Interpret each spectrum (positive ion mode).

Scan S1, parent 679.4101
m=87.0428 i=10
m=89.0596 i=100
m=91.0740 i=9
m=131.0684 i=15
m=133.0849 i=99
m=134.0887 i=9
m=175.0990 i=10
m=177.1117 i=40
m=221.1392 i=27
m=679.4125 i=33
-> [M+H]+ of C30H62O16; best candidate, uncertain: HO-PEG15-OH, OCCOCCOCCOCCOCCOCCOCCOCCOCCOCCOCCOCCOCCOCCOCCO. Class: Organooxygen compounds. It comes off at 2.3 min.
Candidates for C30H62O16 [M+H]+, with the chance of each: 68% HO-PEG15-OH, OCCOCCOCCOCCOCCOCCOCCOCCOCCOCCOCCOCCOCCOCCOCCO; 32% something else
Annotated peaks: m/z 87.0428 C4H7O2+; m/z 89.0596 C4H9O2+; m/z 133.0849 C6H13O3+; m/z 177.1117 C8H17O4+; m/z 679.4125 precursor

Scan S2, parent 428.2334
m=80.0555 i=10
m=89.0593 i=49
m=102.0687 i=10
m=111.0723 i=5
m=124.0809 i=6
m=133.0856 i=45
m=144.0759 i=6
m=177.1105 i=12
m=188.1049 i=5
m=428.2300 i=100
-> Fragments with one fitting formula: 144.0759 C5H10N3O2+, 89.0593 C4H9O2+. Commonly read as 89.0593 (polyethylene glycol unit), though other structures fit. No confident formula. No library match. It comes off at 2.5 min.

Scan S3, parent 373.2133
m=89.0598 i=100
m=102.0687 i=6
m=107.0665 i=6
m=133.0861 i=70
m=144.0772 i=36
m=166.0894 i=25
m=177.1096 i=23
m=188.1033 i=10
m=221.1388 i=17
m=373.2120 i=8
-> Reads as magnesium adduct ion (MgC11H33N4O8+). It comes off at 2.4 min.

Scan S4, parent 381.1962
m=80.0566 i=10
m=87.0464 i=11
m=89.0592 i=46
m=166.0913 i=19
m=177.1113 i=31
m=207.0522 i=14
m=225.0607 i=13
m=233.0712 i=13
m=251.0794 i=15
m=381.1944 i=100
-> Fragments with one fitting formula: 89.0592 C4H9O2+. Commonly read as 89.0592 (polyethylene glycol unit), though other structures fit. No confident formula. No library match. It comes off at 2.4 min.

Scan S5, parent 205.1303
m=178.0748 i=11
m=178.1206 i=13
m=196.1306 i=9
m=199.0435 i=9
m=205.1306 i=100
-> The ion is C10H18N2NaO+. This ion alone may not settle the call. It comes off at 2.4 min.

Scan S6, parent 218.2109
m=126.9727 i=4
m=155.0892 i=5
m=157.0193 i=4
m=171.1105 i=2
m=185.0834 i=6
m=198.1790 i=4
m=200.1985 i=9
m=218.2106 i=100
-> Ion formula probably C12H28NO2+. A better scan would help confirm this. It comes off at 2.5 min.

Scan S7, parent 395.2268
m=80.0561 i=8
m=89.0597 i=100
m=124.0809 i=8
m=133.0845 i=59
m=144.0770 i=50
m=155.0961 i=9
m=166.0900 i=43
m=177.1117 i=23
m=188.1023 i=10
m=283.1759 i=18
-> Ion formula probably C18H35O9+. A better scan would help confirm this. It comes off at 2.4 min.
Annotated peaks: m/z 89.0597 C4H9O2+; m/z 177.1117 C8H17O4+; m/z 283.1759 C12H27O7+ (loss of C6H8O2)

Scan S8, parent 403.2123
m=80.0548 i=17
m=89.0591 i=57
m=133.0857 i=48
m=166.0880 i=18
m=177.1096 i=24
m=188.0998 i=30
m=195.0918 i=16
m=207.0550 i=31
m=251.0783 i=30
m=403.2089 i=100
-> Ion formula probably C23H31O6+. A better scan would help confirm this. Much of the strong signal is not assigned to this ion. It comes off at 2.4 min.

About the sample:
Organism: Homo sapiens
Acquired on: maXis
Study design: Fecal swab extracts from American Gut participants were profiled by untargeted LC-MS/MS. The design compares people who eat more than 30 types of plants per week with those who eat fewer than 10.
This injection: material: feces (swab extract); extract: 90% ethanol-water
Dataset: AMG Veg 500 09222016
